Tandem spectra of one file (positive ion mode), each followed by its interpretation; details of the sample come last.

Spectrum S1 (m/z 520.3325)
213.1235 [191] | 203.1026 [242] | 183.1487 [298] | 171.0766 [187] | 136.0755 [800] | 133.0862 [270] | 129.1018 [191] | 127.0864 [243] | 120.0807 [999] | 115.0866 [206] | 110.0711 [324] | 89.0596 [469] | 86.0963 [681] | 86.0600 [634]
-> Ion formula C22H50NO12+; adduct and structure open. Class: Organooxygen compounds. This scan alone may not settle the call. Elutes at 134 s.
Annotated peaks: m/z 89.0596 C4H9O2+ | m/z 133.0862 C6H13O3+

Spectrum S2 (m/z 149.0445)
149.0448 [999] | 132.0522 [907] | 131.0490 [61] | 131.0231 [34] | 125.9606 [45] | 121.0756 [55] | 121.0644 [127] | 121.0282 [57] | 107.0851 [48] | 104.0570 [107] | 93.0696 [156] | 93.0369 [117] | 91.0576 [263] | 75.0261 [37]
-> Unassigned. Elutes at 142 s.

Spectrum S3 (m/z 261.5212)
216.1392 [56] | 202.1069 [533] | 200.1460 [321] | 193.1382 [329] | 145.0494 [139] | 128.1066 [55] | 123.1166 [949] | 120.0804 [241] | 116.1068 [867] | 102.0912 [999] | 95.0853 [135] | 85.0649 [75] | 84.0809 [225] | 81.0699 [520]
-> Not annotated. Elutes at 173 s.

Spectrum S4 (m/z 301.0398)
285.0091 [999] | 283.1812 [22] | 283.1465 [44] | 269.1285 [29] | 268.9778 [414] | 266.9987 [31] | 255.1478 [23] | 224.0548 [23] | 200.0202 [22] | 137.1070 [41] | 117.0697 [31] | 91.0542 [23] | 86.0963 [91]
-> Likely siloxane background ion. Elutes at 181 s.

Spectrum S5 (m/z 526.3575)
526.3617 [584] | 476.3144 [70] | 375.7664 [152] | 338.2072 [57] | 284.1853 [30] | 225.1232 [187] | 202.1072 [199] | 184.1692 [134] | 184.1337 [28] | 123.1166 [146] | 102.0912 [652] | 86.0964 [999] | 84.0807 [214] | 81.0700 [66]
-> Fragments with one fitting formula: 123.1166 C9H15+, 102.0912 C5H12NO+, 86.0964 C5H12N+, 84.0807 C5H10N+, 81.0700 C6H9+. Elutes at 202 s.

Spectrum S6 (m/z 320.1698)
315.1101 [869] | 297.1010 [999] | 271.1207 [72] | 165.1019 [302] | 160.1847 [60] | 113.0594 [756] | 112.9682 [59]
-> Ion formula C14H26NO7+; adduct and structure open. This scan alone may not settle the call. Much of the strong signal is not assigned to this ion. Elutes at 203 s.

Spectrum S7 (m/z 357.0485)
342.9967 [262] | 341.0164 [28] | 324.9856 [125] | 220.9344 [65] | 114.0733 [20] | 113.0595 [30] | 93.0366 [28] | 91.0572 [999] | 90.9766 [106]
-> Ranked ion formulas (unconfirmed): C12H13N4O7S+ (score 0.08, explains 47%). Elutes at 223 s.

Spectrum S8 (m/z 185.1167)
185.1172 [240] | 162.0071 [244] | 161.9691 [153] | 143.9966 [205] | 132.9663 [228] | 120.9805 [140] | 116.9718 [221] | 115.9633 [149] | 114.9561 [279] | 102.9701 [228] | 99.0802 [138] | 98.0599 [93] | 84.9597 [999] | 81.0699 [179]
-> Ion formula probably C10H17O3+. Much of the strong signal is not assigned to this ion. Elutes at 244 s.

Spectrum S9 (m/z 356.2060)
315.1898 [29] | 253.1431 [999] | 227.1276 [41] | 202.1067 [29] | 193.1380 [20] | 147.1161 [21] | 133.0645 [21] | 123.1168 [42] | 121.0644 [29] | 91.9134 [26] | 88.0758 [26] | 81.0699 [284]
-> [M+NH4]+ of C18H26O6; best candidate, uncertain: Trimethylolpropane trimethacrylate, C=C(C)C(=O)OCC(CC)(COC(=O)C(=C)C)COC(=O)C(=C)C. Elutes at 322 s.
Annotated peaks: m/z 81.0699 C6H9+ | m/z 123.1168 C9H15+ | m/z 227.1276 C12H19O4+ | m/z 253.1431 C14H21O4+
Structure candidates for C18H26O6 [M+NH4]+, most likely first: Trimethylolpropane trimethacrylate, C=C(C)C(=O)OCC(CC)(COC(=O)C(=C)C)COC(=O)C(=C)C: 0.69 | 2,2-bis[[(E)-but-2-enoyl]oxymethyl]butyl (E)-but-2-enoate, CC=CC(=O)OCC(CC)(COC(=O)C=CC)COC(=O)C=CC: 0.15 | C=C(C)C(=O)OCCC(CCOC(=O)C(=C)C)COC(=O)C(=C)C: 0.06 | not listed: 0.10

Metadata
Organism: Homo sapiens
MS platform: Q Exactive
Preparation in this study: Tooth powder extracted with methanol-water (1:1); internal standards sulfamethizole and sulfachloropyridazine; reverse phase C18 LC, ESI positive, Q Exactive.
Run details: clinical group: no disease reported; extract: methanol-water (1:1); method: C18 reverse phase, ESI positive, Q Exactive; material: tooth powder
Study: phase2 1000 teeth
Tags: Teeth, Stains
MassIVE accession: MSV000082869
